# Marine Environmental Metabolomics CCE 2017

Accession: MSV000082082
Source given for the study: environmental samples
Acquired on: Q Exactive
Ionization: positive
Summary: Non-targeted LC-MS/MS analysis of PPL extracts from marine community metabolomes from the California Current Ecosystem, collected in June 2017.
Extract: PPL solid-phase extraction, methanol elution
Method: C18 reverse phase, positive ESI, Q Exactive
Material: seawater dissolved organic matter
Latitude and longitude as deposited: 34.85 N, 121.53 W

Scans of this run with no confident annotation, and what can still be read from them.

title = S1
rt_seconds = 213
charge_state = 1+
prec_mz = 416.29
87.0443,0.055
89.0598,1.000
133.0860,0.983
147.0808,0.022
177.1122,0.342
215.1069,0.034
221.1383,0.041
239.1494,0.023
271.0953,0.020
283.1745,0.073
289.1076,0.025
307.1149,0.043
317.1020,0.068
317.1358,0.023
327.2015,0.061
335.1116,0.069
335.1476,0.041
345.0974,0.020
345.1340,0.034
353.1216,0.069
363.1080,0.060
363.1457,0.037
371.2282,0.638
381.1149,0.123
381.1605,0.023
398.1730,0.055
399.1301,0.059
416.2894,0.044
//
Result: Fragments with one fitting formula: 133.0860 C6H13O3+, 89.0598 C4H9O2+, 87.0443 C4H7O2+. Possible markers: 133.0860 (polyethylene glycol unit), 89.0598 (polyethylene glycol unit).

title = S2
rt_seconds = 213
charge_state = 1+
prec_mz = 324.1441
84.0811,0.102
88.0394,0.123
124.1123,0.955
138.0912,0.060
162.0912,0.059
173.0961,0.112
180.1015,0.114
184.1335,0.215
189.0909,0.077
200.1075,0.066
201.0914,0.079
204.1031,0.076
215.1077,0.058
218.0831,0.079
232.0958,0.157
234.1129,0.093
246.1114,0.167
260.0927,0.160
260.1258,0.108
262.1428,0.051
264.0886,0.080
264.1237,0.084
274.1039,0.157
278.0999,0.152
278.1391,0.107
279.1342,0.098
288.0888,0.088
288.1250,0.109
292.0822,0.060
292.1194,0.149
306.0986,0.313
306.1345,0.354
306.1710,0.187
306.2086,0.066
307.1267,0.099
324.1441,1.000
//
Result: Fragments with one fitting formula: 124.1123 C8H14N+, 88.0394 C3H6NO2+, 84.0811 C5H10N+.

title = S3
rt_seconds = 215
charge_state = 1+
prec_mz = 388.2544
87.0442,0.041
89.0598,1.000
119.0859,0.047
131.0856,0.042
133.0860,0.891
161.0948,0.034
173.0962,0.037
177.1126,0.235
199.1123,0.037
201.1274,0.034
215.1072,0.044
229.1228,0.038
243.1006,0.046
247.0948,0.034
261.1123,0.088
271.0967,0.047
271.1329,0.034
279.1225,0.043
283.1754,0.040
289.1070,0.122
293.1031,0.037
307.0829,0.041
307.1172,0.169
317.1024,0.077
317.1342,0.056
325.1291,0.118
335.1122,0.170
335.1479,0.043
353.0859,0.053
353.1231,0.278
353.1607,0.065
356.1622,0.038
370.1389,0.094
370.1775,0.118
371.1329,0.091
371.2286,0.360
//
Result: Fragments with one fitting formula: 133.0860 C6H13O3+, 89.0598 C4H9O2+. Possible markers: 133.0860 (polyethylene glycol unit), 89.0598 (polyethylene glycol unit).

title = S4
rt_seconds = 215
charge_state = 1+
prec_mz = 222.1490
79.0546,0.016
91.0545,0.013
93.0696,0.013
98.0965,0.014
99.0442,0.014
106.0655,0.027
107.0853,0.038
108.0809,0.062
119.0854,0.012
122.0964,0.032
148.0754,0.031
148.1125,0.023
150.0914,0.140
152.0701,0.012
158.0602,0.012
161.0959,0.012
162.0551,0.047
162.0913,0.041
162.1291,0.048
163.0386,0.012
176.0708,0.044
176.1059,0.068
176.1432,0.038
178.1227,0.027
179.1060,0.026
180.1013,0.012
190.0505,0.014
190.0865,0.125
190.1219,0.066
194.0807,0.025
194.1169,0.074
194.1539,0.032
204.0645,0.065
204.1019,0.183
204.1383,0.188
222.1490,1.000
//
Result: Fragments with one fitting formula: 150.0914 C9H12NO+, 148.1125 C10H14N+, 122.0964 C8H12N+, 119.0854 C9H11+, 108.0809 C7H10N+, 107.0853 C8H11+, 106.0655 C7H8N+, 99.0442 C5H7O2+, 98.0965 C6H12N+, 93.0696 C7H9+, 91.0545 C7H7+, 79.0546 C6H7+.

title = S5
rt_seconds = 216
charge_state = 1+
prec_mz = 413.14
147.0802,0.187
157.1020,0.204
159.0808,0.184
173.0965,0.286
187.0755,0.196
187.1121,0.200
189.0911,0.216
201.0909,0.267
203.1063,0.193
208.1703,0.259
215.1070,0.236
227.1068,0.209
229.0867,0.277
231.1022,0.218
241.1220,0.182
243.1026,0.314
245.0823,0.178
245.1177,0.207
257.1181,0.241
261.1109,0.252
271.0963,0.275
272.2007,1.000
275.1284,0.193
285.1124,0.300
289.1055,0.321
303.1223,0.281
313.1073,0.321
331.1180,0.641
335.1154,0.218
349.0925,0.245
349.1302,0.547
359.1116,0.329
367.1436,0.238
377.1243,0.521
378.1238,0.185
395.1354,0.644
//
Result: Reads as calcium adduct ion (CaC14H31NO8S+). Estimated probability 0.58.

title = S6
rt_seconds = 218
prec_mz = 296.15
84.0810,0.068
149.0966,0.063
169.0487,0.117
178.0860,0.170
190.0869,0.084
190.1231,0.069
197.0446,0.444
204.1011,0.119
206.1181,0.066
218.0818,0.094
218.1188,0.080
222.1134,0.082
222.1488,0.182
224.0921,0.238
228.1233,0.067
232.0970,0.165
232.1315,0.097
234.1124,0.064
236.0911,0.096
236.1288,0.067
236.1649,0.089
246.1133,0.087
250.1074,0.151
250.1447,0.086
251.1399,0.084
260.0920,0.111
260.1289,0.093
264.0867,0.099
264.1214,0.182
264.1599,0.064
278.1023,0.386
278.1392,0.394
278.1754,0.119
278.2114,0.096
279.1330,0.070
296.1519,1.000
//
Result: Fragments with one fitting formula: 149.0966 C10H13O+, 84.0810 C5H10N+. Possible markers: 84.0810 (lysine or pipecolate immonium).

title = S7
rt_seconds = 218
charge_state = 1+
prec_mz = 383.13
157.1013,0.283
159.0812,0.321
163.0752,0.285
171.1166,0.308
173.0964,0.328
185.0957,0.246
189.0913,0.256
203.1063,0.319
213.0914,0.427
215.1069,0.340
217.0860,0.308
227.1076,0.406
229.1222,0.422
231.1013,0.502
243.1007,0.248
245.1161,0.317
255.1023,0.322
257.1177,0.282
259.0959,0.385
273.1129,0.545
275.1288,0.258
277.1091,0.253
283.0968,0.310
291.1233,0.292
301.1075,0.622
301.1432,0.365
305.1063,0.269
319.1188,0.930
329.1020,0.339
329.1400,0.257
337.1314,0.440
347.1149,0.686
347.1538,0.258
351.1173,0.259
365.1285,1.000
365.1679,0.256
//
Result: Reads as calcium adduct ion (CaC18H28O4Cl+). Estimated probability 0.62.

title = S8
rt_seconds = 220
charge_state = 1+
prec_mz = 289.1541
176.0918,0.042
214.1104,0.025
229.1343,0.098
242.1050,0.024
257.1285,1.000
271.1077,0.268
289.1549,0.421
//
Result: No confident match or formula.

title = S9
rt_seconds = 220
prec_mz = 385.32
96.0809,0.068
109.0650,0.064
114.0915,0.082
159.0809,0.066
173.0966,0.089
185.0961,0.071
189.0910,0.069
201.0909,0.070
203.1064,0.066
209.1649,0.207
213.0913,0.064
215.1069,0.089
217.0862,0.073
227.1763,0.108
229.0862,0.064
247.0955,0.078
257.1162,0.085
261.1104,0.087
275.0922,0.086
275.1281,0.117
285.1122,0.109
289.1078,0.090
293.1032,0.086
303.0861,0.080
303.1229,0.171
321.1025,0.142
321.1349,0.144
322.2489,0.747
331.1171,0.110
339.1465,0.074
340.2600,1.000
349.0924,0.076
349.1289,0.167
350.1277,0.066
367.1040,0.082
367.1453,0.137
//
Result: Fragments with one fitting formula: 114.0915 C6H12NO+, 109.0650 C7H9O+, 96.0809 C6H10N+.

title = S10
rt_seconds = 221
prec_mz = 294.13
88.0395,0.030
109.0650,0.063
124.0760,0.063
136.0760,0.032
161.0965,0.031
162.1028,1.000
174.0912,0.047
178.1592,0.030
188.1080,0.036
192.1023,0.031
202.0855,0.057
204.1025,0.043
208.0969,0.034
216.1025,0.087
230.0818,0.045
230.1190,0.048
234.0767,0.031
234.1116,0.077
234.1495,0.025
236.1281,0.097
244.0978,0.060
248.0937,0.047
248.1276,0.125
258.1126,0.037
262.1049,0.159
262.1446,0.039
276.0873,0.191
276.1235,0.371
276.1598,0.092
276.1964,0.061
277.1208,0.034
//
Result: Fragments with one fitting formula: 124.0760 C7H10NO+, 109.0650 C7H9O+.

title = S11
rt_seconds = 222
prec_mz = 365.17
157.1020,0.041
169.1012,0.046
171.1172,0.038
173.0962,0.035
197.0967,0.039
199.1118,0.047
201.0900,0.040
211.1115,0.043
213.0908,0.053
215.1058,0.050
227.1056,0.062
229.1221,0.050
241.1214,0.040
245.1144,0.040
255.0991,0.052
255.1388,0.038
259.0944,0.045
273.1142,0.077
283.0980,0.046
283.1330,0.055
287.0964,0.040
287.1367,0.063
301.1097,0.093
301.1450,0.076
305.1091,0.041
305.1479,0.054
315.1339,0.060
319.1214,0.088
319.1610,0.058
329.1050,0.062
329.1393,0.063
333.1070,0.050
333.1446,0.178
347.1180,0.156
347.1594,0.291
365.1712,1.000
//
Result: Fragments with one fitting formula: 171.1172 C13H15+, 169.1012 C13H13+.

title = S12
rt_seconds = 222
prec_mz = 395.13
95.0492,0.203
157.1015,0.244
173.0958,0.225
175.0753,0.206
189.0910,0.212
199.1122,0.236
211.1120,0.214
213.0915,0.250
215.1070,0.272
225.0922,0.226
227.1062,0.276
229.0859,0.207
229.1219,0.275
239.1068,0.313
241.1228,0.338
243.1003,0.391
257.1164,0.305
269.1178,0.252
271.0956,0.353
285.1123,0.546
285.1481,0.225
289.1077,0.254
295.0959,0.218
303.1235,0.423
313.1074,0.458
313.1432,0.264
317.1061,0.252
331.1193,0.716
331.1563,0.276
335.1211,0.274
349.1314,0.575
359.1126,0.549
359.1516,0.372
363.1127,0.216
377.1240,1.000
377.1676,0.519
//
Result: Fragments with one fitting formula: 95.0492 C6H7O+.

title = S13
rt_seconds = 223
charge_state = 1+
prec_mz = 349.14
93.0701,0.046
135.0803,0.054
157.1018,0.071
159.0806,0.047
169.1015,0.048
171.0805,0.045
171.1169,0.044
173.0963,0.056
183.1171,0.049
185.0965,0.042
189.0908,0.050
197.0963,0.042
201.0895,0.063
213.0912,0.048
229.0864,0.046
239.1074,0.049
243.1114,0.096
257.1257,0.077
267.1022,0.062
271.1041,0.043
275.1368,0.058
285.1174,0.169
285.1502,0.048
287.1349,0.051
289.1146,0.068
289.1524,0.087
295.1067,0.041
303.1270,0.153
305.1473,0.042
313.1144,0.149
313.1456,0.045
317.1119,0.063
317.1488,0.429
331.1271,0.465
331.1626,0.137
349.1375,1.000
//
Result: Fragments with one fitting formula: 171.1169 C13H15+, 169.1015 C13H13+, 93.0701 C7H9+.

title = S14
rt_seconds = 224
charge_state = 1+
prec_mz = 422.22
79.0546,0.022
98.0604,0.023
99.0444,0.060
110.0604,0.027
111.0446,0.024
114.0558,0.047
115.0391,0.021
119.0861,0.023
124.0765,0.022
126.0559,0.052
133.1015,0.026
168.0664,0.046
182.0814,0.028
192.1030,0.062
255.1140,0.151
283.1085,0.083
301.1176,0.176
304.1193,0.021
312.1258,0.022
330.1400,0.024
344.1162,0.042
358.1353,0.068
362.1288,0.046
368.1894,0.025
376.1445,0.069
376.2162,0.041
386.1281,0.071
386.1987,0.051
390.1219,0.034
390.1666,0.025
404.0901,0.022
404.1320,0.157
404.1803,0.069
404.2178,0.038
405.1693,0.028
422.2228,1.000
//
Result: Fragments with one fitting formula: 168.0664 C8H10NO3+, 133.1015 C10H13+, 126.0559 C6H8NO2+, 124.0765 C7H10NO+, 119.0861 C9H11+, 115.0391 C5H7O3+, 114.0558 C5H8NO2+, 111.0446 C6H7O2+, 110.0604 C6H8NO+, 99.0444 C5H7O2+, 98.0604 C5H8NO+, 79.0546 C6H7+.

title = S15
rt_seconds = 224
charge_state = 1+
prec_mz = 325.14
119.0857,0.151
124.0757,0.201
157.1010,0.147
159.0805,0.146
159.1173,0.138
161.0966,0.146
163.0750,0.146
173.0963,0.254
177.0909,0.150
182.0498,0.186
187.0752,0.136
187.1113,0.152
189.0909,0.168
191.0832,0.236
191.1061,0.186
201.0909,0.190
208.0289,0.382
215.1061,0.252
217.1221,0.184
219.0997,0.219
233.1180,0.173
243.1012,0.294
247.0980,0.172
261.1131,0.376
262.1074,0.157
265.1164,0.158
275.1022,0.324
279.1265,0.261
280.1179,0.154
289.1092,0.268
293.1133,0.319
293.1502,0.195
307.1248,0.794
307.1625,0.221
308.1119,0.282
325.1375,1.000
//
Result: Fragments with one fitting formula: 159.1173 C12H15+, 124.0757 C7H10NO+, 119.0857 C9H11+.
